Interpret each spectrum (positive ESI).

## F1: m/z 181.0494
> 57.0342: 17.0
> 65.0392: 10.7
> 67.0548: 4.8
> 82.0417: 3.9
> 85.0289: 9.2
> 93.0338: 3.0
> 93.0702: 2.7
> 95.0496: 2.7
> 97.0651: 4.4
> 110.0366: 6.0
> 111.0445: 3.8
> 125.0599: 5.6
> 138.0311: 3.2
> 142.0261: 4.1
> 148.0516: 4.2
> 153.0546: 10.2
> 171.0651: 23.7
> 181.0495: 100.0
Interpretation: Fragments with one fitting formula: 153.0546 C8H9O3+, 125.0599 C7H9O2+, 111.0445 C6H7O2+, 97.0651 C6H9O+, 95.0496 C6H7O+, 93.0702 C7H9+, 93.0338 C6H5O+, 85.0289 C4H5O2+, 67.0548 C5H7+, 65.0392 C5H5+, 57.0342 C3H5O+. Retention time: 2.7 min.

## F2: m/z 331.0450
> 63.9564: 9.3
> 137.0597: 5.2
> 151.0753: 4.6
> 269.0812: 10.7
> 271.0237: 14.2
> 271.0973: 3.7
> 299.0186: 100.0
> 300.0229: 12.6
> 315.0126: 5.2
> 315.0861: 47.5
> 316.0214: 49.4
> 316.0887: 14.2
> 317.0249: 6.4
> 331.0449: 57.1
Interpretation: No confident match or formula. Retention time: 2.9 min.

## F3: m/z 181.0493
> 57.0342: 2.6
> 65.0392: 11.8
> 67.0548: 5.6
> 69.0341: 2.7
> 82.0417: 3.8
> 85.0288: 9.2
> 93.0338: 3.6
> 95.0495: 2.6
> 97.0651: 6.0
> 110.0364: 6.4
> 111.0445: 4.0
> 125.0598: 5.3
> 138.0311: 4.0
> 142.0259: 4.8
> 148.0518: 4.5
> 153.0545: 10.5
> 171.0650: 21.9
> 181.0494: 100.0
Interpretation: Fragments with one fitting formula: 125.0598 C7H9O2+, 111.0445 C6H7O2+, 97.0651 C6H9O+, 95.0495 C6H7O+, 93.0338 C6H5O+, 85.0288 C4H5O2+, 69.0341 C4H5O+, 67.0548 C5H7+, 65.0392 C5H5+, 57.0342 C3H5O+. Retention time: 2.8 min.

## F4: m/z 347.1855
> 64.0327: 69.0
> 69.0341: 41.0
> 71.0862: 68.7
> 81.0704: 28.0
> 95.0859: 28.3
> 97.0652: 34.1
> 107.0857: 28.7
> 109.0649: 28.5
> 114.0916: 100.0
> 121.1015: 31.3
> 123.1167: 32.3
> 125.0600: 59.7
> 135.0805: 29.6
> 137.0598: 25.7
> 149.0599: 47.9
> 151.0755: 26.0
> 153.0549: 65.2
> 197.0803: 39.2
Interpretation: Fragments with one fitting formula: 153.0549 C8H9O3+, 135.0805 C9H11O+, 125.0600 C7H9O2+, 123.1167 C9H15+, 114.0916 C6H12NO+, 109.0649 C7H9O+, 107.0857 C8H11+, 97.0652 C6H9O+, 95.0859 C7H11+, 81.0704 C6H9+, 71.0862 C5H11+, 69.0341 C4H5O+. Retention time: 2.9 min.

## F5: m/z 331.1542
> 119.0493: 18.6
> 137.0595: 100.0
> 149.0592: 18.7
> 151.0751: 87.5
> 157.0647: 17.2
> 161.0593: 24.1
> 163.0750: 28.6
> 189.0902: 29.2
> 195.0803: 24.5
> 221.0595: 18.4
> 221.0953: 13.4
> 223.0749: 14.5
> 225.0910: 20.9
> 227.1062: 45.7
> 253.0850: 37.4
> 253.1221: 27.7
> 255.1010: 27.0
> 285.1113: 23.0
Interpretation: Not annotated. Retention time: 2.8 min.

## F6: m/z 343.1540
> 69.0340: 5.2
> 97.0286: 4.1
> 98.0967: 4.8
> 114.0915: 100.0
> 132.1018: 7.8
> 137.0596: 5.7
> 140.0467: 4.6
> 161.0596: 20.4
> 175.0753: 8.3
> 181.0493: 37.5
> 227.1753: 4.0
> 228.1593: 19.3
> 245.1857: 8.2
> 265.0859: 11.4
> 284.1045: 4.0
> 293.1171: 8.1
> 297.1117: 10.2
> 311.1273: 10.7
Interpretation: Fragments with one fitting formula: 114.0915 C6H12NO+, 69.0340 C4H5O+. Retention time: 3.0 min.

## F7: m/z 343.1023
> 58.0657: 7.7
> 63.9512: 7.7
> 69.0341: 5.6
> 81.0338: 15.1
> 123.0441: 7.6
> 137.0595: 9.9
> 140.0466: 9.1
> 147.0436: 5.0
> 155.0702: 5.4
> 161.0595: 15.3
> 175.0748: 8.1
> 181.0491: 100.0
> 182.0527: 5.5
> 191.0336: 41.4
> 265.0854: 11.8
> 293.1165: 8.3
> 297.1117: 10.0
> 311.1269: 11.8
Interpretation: Fragments with one fitting formula: 123.0441 C7H7O2+, 81.0338 C5H5O+, 69.0341 C4H5O+, 58.0657 C3H8N+. Retention time: 2.8 min.

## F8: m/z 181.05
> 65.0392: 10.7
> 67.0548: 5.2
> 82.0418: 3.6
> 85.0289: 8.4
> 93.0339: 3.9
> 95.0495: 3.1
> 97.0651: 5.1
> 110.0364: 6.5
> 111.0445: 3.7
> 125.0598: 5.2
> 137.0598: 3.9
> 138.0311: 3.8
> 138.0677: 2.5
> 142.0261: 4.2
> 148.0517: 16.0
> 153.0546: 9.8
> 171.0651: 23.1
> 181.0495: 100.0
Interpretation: Fragments with one fitting formula: 125.0598 C7H9O2+, 111.0445 C6H7O2+, 95.0495 C6H7O+, 93.0339 C6H5O+, 85.0289 C4H5O2+, 67.0548 C5H7+, 65.0392 C5H5+. Retention time: 2.9 min.

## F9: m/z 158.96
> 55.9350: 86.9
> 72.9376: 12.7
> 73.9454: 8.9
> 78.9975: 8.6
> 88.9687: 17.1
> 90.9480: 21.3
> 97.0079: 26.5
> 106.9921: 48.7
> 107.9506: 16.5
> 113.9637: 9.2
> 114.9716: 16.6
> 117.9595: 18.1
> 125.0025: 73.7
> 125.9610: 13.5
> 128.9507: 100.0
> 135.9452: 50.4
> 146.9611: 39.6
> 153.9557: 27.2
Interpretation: Likely inorganic or metal-containing ion. (p = 0.80). Retention time: 2.9 min.

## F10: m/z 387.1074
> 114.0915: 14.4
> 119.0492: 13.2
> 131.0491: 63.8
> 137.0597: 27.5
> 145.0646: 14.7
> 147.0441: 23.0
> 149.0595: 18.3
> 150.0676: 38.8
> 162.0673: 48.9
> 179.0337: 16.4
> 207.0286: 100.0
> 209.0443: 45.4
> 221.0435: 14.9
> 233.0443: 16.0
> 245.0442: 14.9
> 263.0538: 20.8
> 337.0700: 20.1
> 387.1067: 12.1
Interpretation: Fragments with one fitting formula: 114.0915 C6H12NO+. Retention time: 2.9 min.

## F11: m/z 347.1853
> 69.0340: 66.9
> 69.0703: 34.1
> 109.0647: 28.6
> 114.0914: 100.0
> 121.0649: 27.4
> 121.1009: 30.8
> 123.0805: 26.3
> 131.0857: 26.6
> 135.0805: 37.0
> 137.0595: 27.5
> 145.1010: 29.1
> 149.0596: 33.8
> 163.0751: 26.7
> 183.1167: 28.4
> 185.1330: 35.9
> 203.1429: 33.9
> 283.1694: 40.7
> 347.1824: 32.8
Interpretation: Fragments with one fitting formula: 145.1010 C11H13+, 135.0805 C9H11O+, 131.0857 C10H11+, 123.0805 C8H11O+, 121.0649 C8H9O+, 114.0914 C6H12NO+, 109.0647 C7H9O+, 69.0703 C5H9+, 69.0340 C4H5O+. Retention time: 3.0 min.

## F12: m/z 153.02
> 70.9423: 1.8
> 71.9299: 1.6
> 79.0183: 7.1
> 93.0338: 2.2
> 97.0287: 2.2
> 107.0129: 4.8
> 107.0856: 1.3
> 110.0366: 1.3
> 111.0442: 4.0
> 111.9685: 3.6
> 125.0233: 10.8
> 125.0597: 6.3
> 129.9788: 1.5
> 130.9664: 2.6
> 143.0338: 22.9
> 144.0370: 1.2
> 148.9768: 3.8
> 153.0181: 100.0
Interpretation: Fragments with one fitting formula: 125.0233 C6H5O3+, 97.0287 C5H5O2+, 93.0338 C6H5O+, 79.0183 C5H3O+. Retention time: 3.0 min.

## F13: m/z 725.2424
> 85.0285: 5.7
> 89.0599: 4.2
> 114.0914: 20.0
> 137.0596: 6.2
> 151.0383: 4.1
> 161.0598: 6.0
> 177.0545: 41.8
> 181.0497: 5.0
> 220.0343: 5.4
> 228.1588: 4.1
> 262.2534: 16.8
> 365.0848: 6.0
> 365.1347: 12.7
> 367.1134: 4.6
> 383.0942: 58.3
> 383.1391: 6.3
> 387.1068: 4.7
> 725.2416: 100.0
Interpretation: Fragments with one fitting formula: 114.0914 C6H12NO+, 89.0599 C4H9O2+, 85.0285 C4H5O2+. Retention time: 2.8 min.

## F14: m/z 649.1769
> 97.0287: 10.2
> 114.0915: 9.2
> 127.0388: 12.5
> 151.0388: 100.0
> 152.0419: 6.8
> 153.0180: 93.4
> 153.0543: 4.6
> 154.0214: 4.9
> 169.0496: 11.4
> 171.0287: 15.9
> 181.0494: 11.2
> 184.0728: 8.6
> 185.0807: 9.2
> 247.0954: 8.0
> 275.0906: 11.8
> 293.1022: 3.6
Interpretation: Fragments with one fitting formula: 114.0915 C6H12NO+, 97.0287 C5H5O2+. Retention time: 2.9 min.

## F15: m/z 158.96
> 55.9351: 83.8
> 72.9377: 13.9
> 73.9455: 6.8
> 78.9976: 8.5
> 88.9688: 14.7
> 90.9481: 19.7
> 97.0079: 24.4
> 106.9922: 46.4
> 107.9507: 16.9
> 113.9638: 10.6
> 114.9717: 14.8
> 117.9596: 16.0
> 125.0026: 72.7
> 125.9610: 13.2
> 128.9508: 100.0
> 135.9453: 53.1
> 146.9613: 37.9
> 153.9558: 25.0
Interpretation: Likely inorganic or metal-containing ion. (p = 0.80). Retention time: 2.7 min.

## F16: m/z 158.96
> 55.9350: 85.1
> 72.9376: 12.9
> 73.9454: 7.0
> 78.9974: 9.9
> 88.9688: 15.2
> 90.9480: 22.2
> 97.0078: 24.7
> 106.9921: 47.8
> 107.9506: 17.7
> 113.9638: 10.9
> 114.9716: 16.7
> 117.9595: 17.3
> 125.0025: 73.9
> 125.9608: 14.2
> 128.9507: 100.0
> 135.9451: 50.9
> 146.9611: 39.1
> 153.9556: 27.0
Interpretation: Likely inorganic or metal-containing ion. (p = 0.80). Retention time: 2.8 min.

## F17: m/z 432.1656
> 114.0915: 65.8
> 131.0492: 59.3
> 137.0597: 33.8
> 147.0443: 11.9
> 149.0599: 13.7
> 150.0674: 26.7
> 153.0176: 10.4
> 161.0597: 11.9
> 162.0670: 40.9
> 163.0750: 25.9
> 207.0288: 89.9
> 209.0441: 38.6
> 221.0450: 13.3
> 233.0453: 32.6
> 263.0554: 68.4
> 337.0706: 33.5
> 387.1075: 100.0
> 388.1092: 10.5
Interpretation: Fragments with one fitting formula: 114.0915 C6H12NO+. Retention time: 2.9 min.

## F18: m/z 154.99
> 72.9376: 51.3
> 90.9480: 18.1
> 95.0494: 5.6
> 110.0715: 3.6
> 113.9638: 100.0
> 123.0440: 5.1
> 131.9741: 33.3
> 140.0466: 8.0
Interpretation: Likely inorganic or metal-containing ion. (p = 0.80). Retention time: 2.8 min.

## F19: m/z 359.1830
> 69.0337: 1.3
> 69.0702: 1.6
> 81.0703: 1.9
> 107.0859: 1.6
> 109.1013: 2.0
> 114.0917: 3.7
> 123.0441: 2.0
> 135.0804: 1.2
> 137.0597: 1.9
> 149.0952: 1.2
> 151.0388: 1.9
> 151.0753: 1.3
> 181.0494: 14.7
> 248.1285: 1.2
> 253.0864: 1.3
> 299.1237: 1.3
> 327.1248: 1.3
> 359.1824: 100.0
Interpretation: Fragments with one fitting formula: 123.0441 C7H7O2+, 114.0917 C6H12NO+, 109.1013 C8H13+, 107.0859 C8H11+, 81.0703 C6H9+, 69.0702 C5H9+, 69.0337 C4H5O+. Retention time: 3.0 min.

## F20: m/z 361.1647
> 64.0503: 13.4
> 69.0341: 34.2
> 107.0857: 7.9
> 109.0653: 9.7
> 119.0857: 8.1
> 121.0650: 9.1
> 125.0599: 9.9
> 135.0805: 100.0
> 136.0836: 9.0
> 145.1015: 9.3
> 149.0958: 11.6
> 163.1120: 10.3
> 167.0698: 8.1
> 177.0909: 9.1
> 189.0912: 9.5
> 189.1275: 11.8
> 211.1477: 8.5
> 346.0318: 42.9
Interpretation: Fragments with one fitting formula: 163.1120 C11H15O+, 145.1015 C11H13+, 135.0805 C9H11O+, 125.0599 C7H9O2+, 121.0650 C8H9O+, 119.0857 C9H11+, 109.0653 C7H9O+, 107.0857 C8H11+, 69.0341 C4H5O+. Retention time: 3.0 min.

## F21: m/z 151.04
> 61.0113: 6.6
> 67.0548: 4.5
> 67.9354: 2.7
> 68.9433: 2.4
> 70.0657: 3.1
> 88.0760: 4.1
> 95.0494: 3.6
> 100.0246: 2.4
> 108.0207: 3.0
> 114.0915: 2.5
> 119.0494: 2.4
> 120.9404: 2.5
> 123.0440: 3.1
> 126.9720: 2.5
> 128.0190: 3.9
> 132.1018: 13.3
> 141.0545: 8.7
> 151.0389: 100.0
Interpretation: Fragments with one fitting formula: 123.0440 C7H7O2+, 95.0494 C6H7O+, 88.0760 C4H10NO+. Retention time: 2.8 min.

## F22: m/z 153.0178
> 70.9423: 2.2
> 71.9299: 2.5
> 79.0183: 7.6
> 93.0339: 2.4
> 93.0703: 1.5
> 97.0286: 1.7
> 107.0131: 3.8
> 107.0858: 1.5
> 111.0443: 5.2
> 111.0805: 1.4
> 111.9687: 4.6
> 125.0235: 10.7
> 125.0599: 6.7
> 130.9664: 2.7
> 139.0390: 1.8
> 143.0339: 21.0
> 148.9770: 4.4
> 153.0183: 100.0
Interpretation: Fragments with one fitting formula: 125.0235 C6H5O3+, 97.0286 C5H5O2+, 93.0339 C6H5O+, 79.0183 C5H3O+. Retention time: 2.9 min.

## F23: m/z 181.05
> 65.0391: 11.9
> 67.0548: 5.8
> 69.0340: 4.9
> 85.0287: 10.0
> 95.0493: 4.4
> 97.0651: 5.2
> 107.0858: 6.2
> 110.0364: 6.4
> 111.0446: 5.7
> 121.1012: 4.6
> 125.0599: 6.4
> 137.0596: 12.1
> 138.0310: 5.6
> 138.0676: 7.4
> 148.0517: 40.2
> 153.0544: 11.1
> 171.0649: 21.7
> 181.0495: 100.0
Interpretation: Fragments with one fitting formula: 125.0599 C7H9O2+, 111.0446 C6H7O2+, 95.0493 C6H7O+, 85.0287 C4H5O2+, 69.0340 C4H5O+, 67.0548 C5H7+, 65.0391 C5H5+. Retention time: 2.9 min.

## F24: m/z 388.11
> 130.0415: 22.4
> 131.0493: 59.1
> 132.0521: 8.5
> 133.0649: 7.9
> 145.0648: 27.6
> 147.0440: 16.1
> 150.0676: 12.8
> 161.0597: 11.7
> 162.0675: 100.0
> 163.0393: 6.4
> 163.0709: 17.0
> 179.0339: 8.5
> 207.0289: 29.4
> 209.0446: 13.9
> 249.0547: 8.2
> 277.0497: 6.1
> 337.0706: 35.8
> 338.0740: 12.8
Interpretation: [M+H]+ of C20H18O8; a weak lead is Cleomiscosin A, COc1cc(C2Oc3c(OC)cc4ccc(=O)oc4c3OC2CO)ccc1O or something close to it. What was isolated is the M+1 isotope of that ion. (p = 0.68). Retention time: 2.9 min.

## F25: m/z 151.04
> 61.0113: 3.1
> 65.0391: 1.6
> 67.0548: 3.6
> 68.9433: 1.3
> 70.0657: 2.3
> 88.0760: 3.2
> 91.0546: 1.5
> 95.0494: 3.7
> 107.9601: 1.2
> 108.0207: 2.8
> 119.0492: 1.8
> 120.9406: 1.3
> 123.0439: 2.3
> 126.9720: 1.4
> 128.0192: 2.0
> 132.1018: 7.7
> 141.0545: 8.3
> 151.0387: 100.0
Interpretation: Fragments with one fitting formula: 95.0494 C6H7O+, 91.0546 C7H7+, 88.0760 C4H10NO+, 65.0391 C5H5+. Retention time: 2.8 min.

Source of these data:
Sample origin: Euphorbiaceae
MS platform: Q-Exactive Plus
Preparation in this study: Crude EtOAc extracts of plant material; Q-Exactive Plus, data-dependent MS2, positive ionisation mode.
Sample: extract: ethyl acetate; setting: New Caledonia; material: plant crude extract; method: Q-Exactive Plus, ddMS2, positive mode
Data set: New Caledonian Euphorbiaceae part1
